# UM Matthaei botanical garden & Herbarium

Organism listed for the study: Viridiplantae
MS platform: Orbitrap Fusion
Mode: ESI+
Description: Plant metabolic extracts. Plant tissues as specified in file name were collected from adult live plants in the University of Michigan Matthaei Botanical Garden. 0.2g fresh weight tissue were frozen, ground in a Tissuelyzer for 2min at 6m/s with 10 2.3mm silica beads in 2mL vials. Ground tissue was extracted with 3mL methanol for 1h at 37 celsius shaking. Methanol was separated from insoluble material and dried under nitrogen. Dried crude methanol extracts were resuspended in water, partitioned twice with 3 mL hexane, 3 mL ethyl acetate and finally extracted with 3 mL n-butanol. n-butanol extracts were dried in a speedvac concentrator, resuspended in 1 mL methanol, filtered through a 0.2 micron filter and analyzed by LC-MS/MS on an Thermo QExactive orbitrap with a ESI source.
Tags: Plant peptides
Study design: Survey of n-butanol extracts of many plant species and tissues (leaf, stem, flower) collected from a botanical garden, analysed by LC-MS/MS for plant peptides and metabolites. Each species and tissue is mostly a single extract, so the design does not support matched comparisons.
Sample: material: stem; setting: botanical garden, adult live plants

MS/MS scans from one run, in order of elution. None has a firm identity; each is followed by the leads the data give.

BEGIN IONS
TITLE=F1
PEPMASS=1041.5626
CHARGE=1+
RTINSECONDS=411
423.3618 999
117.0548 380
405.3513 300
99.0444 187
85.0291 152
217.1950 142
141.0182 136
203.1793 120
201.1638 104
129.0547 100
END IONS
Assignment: Likely formula C53H84O20 ([M+H]+, ion C53H85O20+).
Peak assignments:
  423.3618: C30H47O+
  405.3513: C30H45+
  217.1950: C16H25+
  203.1793: C15H23+
  201.1638: C15H21+
  141.0182: C6H5O4+
  129.0547: C6H9O3+
  117.0548: C5H9O3+
  99.0444: C5H7O2+
  85.0291: C4H5O2+

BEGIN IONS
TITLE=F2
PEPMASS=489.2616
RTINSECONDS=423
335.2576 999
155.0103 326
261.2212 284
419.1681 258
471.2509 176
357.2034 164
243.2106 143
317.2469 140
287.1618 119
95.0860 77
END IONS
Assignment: Best ion formula, uncertain: C24H42O8P+. Likely class: Glycerophospholipids.
Peak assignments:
  471.2509: C24H40O7P+ (loss of H2O)
  357.2034: C15H34O7P+
  335.2576: C21H35O3+
  317.2469: C21H33O2+
  287.1618: C11H28O6P+
  261.2212: C18H29O+
  243.2106: C18H27+
  155.0103: C3H8O5P+
  95.0860: C7H11+

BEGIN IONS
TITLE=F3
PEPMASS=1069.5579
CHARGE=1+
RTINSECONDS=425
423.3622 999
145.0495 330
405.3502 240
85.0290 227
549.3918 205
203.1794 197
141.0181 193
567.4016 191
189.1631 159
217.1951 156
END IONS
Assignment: Best ion formula, uncertain: C54H85O21+. This ion alone may not settle the call.
Peak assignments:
  423.3622: C30H47O+
  405.3502: C30H45+
  217.1951: C16H25+
  203.1794: C15H23+
  189.1631: C14H21+
  145.0495: C6H9O4+
  141.0181: C6H5O4+
  85.0290: C4H5O2+

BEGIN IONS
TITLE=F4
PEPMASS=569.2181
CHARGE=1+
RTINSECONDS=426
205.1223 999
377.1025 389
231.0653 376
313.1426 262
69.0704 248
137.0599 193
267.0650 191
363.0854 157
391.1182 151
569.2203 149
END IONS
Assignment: Best ion formula, uncertain: C34H33O8+.
Peak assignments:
  569.2203: C34H33O8+ (precursor)
  391.1182: C23H19O6+
  377.1025: C22H17O6+
  363.0854: C21H15O6+
  313.1426: C19H21O4+
  267.0650: C16H11O4+
  231.0653: C13H11O4+
  205.1223: C13H17O2+
  137.0599: C8H9O2+
  69.0704: C5H9+

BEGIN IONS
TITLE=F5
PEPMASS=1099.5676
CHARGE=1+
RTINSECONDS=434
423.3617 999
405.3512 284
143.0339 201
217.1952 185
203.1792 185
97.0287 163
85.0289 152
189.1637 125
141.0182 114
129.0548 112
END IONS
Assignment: Best ion formula, uncertain: C55H87O22+.
Peak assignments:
  423.3617: C30H47O+
  405.3512: C30H45+
  217.1952: C16H25+
  203.1792: C15H23+
  189.1637: C14H21+
  143.0339: C6H7O4+
  141.0182: C6H5O4+
  129.0548: C6H9O3+
  97.0287: C5H5O2+
  85.0289: C4H5O2+

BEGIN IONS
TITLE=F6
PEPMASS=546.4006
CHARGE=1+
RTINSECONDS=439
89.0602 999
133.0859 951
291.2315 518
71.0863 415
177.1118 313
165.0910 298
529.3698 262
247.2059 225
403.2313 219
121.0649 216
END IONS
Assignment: [M+NH4]+ of C29H52O8; a weak lead is CCCCCCCCCc1ccc(OCCOCCOCCOCCOCCOCCOCCO)cc1 or something close to it. Likely class: Benzene and substituted derivatives.
Peak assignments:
  403.2313: C20H35O8+
  291.2315: C19H31O2+
  247.2059: C17H27O+
  165.0910: C10H13O2+
  121.0649: C8H9O+
  71.0863: C5H11+
Candidates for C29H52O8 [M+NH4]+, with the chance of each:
  0.21 CCCCCCCCCc1ccc(OCCOCCOCCOCCOCCOCCOCCO)cc1
  0.18 CCCCCCC(C)(C)c1ccc(OCCOCCOCCOCCOCCOCCOCCO)cc1
  0.61 other

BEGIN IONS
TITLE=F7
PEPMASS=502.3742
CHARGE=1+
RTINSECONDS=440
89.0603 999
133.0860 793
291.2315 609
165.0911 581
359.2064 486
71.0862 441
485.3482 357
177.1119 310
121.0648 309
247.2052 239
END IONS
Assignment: [M+NH4]+ of C27H48O7; a weak lead is CCCCCCCCCc1ccc(OCCOCCOCCOCCOCCOCCO)cc1 or something close to it. Likely class: Benzene and substituted derivatives.
Peak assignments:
  485.3482: C27H49O7+ (loss of NH3)
  359.2064: C18H31O7+
  247.2052: C17H27O+
  165.0911: C10H13O2+
  121.0648: C8H9O+
  71.0862: C5H11+
Candidates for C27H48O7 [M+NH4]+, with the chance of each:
  0.21 CCCCCCC(C)(C)c1ccc(OCCOCCOCCOCCOCCOCCO)cc1
  0.14 CCCCCCCCCc1ccc(OCCOCCOCCOCCOCCOCCO)cc1
  0.65 other

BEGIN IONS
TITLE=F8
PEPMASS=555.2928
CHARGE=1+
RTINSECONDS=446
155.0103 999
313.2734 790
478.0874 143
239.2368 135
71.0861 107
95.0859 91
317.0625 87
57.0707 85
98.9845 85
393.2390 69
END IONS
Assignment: Probably LPI 16:0, C25H49O12P, as [M+H-H2O]+.
Peak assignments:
  393.2390: C19H38O6P+
  317.0625: C9H18O10P+
  313.2734: C19H37O3+
  239.2368: C16H31O+
  155.0103: C3H8O5P+
  98.9845: H4O4P+
  95.0859: C7H11+
  71.0861: C5H11+
  57.0707: C4H9+

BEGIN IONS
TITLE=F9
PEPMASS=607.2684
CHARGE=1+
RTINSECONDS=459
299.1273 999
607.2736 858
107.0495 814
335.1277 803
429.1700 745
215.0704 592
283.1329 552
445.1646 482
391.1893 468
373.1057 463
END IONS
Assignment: Fragments with one fitting formula: 107.0495 C7H7O+. Ranked ion formulas (unconfirmed): C38H39O7+ (100% of fragment height).

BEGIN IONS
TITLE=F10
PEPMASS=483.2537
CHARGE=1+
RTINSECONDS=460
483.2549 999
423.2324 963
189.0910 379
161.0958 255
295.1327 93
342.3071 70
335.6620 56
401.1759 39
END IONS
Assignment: Losses from the precursor: C2H4O2 to 423.2324. Ranked ion formulas (unconfirmed): C32H35O4+ (63% of fragment height). If C32H35O4+: fragment formulas: 423.2324 C30H31O2+, 401.1759 C26H25O4+, 295.1327 C19H19O3+, 189.0910 C12H13O2+, 161.0958 C11H13O+.

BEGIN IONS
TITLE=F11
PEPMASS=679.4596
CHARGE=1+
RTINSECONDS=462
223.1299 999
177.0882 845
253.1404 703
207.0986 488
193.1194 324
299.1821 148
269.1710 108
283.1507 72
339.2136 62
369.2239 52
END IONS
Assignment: Likely PPG (11), CC(O)COC(C)COC(C)COC(C)COC(C)COC(C)COC(C)COC(C)COC(C)COC(C)COC(C)CO (C33H68O12, [M+Na]+). This ion alone may not settle the call.
Peak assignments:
  299.1821: C14H28NaO5+

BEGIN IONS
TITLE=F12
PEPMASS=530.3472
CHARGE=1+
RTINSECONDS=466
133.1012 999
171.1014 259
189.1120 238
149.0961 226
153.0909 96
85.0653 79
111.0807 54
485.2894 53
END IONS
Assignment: Likely formula C31H44O6 ([M+NH4]+, ion C31H48NO6+). Likely class: Benzene and substituted derivatives.
Peak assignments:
  485.2894: C29H41O6+ (loss of C2H7N)
  189.1120: C9H17O4+
  171.1014: C9H15O3+
  153.0909: C9H13O2+
  149.0961: C10H13O+
  133.1012: C10H13+
  111.0807: C7H11O+
  85.0653: C5H9O+

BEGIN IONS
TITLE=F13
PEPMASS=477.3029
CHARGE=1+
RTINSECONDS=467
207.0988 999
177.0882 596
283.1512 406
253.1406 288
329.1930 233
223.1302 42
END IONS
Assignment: Not annotated.

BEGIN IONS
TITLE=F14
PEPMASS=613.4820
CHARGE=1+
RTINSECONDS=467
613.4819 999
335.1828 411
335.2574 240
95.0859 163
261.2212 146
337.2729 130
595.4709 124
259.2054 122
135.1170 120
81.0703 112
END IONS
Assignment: Ion formula C39H65O5+; adduct and structure open. Likely class: Glycerolipids.
Peak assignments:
  613.4819: C39H65O5+ (precursor)
  595.4709: C39H63O4+ (loss of H2O)
  337.2729: C21H37O3+
  335.2574: C21H35O3+
  261.2212: C18H29O+
  259.2054: C18H27O+
  135.1170: C10H15+
  95.0859: C7H11+
  81.0703: C6H9+

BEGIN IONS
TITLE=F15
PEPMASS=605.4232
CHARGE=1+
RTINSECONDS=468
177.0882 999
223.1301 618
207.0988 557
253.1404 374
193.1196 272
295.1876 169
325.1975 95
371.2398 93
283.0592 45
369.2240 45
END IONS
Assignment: Ranked ion formulas (unconfirmed): C30H62NaO10+ (95% of fragment height).

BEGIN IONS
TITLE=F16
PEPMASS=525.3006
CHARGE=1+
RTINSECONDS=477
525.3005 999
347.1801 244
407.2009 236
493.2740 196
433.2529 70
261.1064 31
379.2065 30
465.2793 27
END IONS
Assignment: Losses from the precursor: CH4O to 493.2740, C2H4O2 to 465.2793.

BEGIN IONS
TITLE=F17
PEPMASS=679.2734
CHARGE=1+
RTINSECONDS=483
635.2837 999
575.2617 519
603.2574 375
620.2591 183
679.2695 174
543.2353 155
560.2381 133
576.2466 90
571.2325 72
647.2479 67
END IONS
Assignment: Best ion formula, uncertain: C36H40N4NaO8+.
Peak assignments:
  679.2695: C36H40N4NaO8+ (precursor)
  647.2479: C35H36N4NaO7+ (loss of CH4O)
  635.2837: C35H40N4NaO6+ (loss of CO2)
  620.2591: C34H37N4NaO6+•
  603.2574: C34H36N4NaO5+ (loss of C2H4O3)
  576.2466: C33H35N3NaO5+
Candidates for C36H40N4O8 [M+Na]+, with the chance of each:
  0.08 Cc1c2[nH]c(c1CCC(=O)O)C=c1[nH]c(c(CCC(=O)O)c1C)=Cc1[nH]c(c(CCC(=O)O)c1C)C=c1[nH]c(c(CCC(=O)O)c1C)=C2
  0.04 CCc1c(C)c2cc3[nH]c(cc4nc(c(CC(=O)OC)c5nc(cc1[nH]2)C(C)=C5C(=O)OC)C(CCC(=O)OC)C4C)c(C)c3C(=O)O
  0.88 other

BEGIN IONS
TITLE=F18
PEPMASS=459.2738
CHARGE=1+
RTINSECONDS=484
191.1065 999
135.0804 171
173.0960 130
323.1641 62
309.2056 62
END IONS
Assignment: Likely CCCCOCCOCC(O)COc1ccc(C(C)(C)c2ccc(OCC3CO3)cc2)cc1 (C27H38O6, [M+H]+). Likely class: Benzene and substituted derivatives.
Peak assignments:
  309.2056: C18H29O4+ from *C(C)(C)c1ccc(OCC(O)COCCOCCCC)cc1
  191.1065: C12H15O2+ from *C(C)(C)c1ccc(OCC2CO2)cc1
  173.0960: C12H13O+
  135.0804: C9H11O+
Candidates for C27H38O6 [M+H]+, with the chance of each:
  0.71 CCCCOCCOCC(O)COc1ccc(C(C)(C)c2ccc(OCC3CO3)cc2)cc1
  0.29 other

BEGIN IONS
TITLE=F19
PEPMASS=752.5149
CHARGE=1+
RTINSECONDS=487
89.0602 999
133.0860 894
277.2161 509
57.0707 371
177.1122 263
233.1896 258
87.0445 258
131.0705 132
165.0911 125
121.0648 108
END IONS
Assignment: Likely CC(C)(C)CC(C)(C)c1ccc(OCCOCCOCCOCCOCCOCCOCCOCCOCCOCCOCCOCCO)cc1 (C38H70O13, [M+NH4]+). Likely class: Benzene and substituted derivatives.
Peak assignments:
  277.2161: C18H29O2+ from *CCOCCOc1ccc(C(C)(C)CC(C)(C)C)cc1
  233.1896: C16H25O+ from *CCOc1ccc(C(C)(C)CC(C)(C)C)cc1
  177.1122: C8H17O4+ from *CCOCCOCCOCCO
  165.0911: C10H13O2+
  133.0860: C6H13O3+ from *CCOCCOCCO
  131.0705: C6H11O3+
  121.0648: C8H9O+
  89.0602: C4H9O2+ from *CCOCCO
  87.0445: C4H7O2+
  57.0707: C4H9+ from *C(C)(C)C
Candidates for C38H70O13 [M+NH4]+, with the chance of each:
  0.73 CC(C)(C)CC(C)(C)c1ccc(OCCOCCOCCOCCOCCOCCOCCOCCOCCOCCOCCOCCO)cc1
  0.04 CCCCCCCCc1ccc(OCCOCCOCCOCCOCCOCCOCCOCCOCCOCCOCCOCCO)cc1
  0.23 other

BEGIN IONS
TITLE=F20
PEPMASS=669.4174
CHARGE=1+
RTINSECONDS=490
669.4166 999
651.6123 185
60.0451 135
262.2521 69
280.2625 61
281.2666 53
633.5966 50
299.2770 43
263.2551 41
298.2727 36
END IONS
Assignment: Ion formula C34H62NaO11+; adduct and structure open. This ion alone may not settle the call.

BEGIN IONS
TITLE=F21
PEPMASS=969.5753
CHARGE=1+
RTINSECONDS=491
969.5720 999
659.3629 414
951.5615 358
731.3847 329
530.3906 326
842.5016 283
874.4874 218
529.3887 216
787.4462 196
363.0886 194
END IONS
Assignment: No annotation.

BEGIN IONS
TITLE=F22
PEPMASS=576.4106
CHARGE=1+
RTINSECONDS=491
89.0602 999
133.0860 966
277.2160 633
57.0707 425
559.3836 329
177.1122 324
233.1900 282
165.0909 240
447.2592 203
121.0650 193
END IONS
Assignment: Tentatively Anapoe-X-114, CC(C)(C)CC(C)(C)c1ccc(OCCOCCOCCOCCOCCOCCOCCOCCO)cc1 (C30H54O9, [M+NH4]+).
Peak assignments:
  559.3836: C30H55O9+ (loss of NH3)
  447.2592: C22H39O9+
  277.2160: C18H29O2+
  233.1900: C16H25O+
  177.1122: C8H17O4+
  165.0909: C10H13O2+
  133.0860: C6H13O3+
  121.0650: C8H9O+
  89.0602: C4H9O2+
  57.0707: C4H9+
Candidates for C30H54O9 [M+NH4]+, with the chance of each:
  0.54 Anapoe-X-114, CC(C)(C)CC(C)(C)c1ccc(OCCOCCOCCOCCOCCOCCOCCOCCO)cc1
  0.11 CCCCCCCCc1ccc(OCCOCCOCCOCCOCCOCCOCCOCCO)cc1
  0.35 other

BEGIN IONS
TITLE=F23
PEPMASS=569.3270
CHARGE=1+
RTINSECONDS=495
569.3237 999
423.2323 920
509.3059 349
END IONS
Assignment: Best ion formula, uncertain: C35H46NaO5+. This scan alone may not settle the call.

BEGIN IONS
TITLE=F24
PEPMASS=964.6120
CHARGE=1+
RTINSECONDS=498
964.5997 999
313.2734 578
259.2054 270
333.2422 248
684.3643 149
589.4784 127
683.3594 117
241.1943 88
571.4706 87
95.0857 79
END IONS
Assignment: Fragments with one fitting formula: 95.0857 C7H11+.

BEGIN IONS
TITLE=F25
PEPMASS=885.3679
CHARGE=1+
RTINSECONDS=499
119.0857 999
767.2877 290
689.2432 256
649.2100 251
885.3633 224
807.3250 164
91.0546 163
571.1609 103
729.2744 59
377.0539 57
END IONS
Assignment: Tentatively CC(C)(c1ccccc1)c1ccc(OP2(=O)OCC3(CO2)COP(=O)(Oc2ccc(C(C)(C)c4ccccc4)cc2C(C)(C)c2ccccc2)OC3)c(C(C)(C)c2ccccc2)c1 (C53H58O8P2, [M+H]+).
Peak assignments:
  885.3633: C53H59O8P2+ (precursor)
  807.3250: C47H53O8P2+ (loss of C6H6)
  729.2744: C41H47O8P2+
  649.2100: C35H39O8P2+
  571.1609: C36H29O3P2+
  377.0539: C14H19O8P2+
  119.0857: C9H11+
  91.0546: C7H7+
Candidates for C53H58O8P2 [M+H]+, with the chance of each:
  0.70 CC(C)(c1ccccc1)c1ccc(OP2(=O)OCC3(CO2)COP(=O)(Oc2ccc(C(C)(C)c4ccccc4)cc2C(C)(C)c2ccccc2)OC3)c(C(C)(C)c2ccccc2)c1
  0.30 other

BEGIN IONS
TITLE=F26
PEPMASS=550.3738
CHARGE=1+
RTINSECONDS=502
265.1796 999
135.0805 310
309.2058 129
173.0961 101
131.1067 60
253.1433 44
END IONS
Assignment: Tentatively CCCCOCCOCC(O)COc1ccc(C(C)(C)c2ccc(OCC(O)COCCCC)cc2)cc1 (C31H48O7, [M+NH4]+). Likely class: Benzene and substituted derivatives.
Peak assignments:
  309.2058: C18H29O4+
  265.1796: C16H25O3+
  253.1433: C14H21O4+
  173.0961: C12H13O+
  135.0805: C9H11O+
  131.1067: C7H15O2+
Candidates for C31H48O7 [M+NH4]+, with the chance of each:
  0.65 CCCCOCCOCC(O)COc1ccc(C(C)(C)c2ccc(OCC(O)COCCCC)cc2)cc1
  0.03 CC(C)COCCOCC(O)COc1ccc(C(C)(C)c2ccc(OCC(O)COCC(C)C)cc2)cc1 (in silico)
  0.32 other

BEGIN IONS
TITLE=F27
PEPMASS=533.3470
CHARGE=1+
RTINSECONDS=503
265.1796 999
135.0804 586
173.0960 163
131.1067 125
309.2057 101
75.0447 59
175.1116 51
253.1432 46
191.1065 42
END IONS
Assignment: Likely CCCCOCCOCC(O)COc1ccc(C(C)(C)c2ccc(OCC(O)COCCCC)cc2)cc1 (C31H48O7, [M+H]+). Likely class: Benzene and substituted derivatives.
Peak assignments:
  309.2057: C18H29O4+ from *C(C)(C)c1ccc(OCC(O)COCCOCCCC)cc1
  265.1796: C16H25O3+ from *C(C)(C)c1ccc(OCC(O)COCCCC)cc1
  253.1432: C14H21O4+
  191.1065: C12H15O2+
  175.1116: C12H15O+
  173.0960: C12H13O+
  135.0804: C9H11O+
  131.1067: C7H15O2+
  75.0447: C3H7O2+
Candidates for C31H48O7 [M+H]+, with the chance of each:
  0.74 CCCCOCCOCC(O)COc1ccc(C(C)(C)c2ccc(OCC(O)COCCCC)cc2)cc1
  0.26 other

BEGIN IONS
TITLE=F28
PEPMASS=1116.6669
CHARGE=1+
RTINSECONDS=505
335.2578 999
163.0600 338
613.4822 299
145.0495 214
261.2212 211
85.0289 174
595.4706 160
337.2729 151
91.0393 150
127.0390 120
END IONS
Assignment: Fragments with one fitting formula: 127.0390 C6H7O3+, 91.0393 C3H7O3+, 85.0289 C4H5O2+.

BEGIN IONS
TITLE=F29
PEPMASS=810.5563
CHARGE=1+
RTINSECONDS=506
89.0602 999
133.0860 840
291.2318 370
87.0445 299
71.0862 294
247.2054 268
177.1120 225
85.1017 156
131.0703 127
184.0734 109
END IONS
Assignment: [M+NH4]+ of C41H76O14; a weak lead is CCCCCCCCCc1ccc(OCCOCCOCCOCCOCCOCCOCCOCCOCCOCCOCCOCCOCCO)cc1 or something close to it.
Peak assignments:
  291.2318: C19H31O2+
  247.2054: C17H27O+
  184.0734: C9H12O4+•
  177.1120: C8H17O4+
  133.0860: C6H13O3+
  131.0703: C6H11O3+
  89.0602: C4H9O2+
  87.0445: C4H7O2+
  85.1017: C6H13+
  71.0862: C5H11+
Candidates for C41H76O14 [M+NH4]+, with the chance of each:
  0.23 CCCCCCCCCc1ccc(OCCOCCOCCOCCOCCOCCOCCOCCOCCOCCOCCOCCOCCO)cc1
  0.05 CCCCCCC(C)(C)c1ccc(OCCOCCOCCOCCOCCOCCOCCOCCOCCOCCOCCOCCOCCO)cc1
  0.05 CCC(C)CCC(CC)c1ccc(OCCOCCOCCOCCOCCOCCOCCOCCOCCOCCOCCOCCOCCO)cc1
  0.03 CCCCCC(C)(CC)c1ccc(OCCOCCOCCOCCOCCOCCOCCOCCOCCOCCOCCOCCOCCO)cc1
  0.64 other

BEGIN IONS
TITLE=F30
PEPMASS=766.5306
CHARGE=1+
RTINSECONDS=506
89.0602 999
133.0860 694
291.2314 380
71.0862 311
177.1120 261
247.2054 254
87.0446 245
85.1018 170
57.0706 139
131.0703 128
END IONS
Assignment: [M+NH4]+ of C39H72O13; a weak lead is CCCCCCCCCc1ccc(OCCOCCOCCOCCOCCOCCOCCOCCOCCOCCOCCOCCO)cc1 or something close to it.
Peak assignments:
  291.2314: C19H31O2+
  247.2054: C17H27O+
  177.1120: C8H17O4+
  133.0860: C6H13O3+
  131.0703: C6H11O3+
  89.0602: C4H9O2+
  87.0446: C4H7O2+
  85.1018: C6H13+
  71.0862: C5H11+
  57.0706: C4H9+
Candidates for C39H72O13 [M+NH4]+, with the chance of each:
  0.33 CCCCCCCCCc1ccc(OCCOCCOCCOCCOCCOCCOCCOCCOCCOCCOCCOCCO)cc1
  0.04 CCCCCCC(C)(C)c1ccc(OCCOCCOCCOCCOCCOCCOCCOCCOCCOCCOCCOCCO)cc1
  0.63 other

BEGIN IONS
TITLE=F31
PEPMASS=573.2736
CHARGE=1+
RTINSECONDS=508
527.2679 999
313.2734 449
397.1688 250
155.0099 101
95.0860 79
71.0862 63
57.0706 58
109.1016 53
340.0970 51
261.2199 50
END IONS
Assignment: Losses from the precursor: CH2O2 to 527.2679. Fragments with one fitting formula: 109.1016 C8H13+, 95.0860 C7H11+, 71.0862 C5H11+, 57.0706 C4H9+. Ranked ion formulas (unconfirmed): C22H46NaO15+ (97% of fragment height).

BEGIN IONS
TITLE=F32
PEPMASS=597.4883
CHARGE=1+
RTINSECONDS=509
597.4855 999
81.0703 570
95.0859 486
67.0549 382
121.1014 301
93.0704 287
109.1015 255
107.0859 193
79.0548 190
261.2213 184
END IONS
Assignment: Ranked ion formulas (unconfirmed): C39H65O4+ (93% of fragment height). The first would be C39H64O4 as [M+H]+. If C39H65O4+: fragment formulas: 261.2213 C18H29O+, 121.1014 C9H13+, 109.1015 C8H13+, 107.0859 C8H11+, 95.0859 C7H11+, 93.0704 C7H9+, 81.0703 C6H9+, 79.0548 C6H7+, 67.0549 C5H7+.
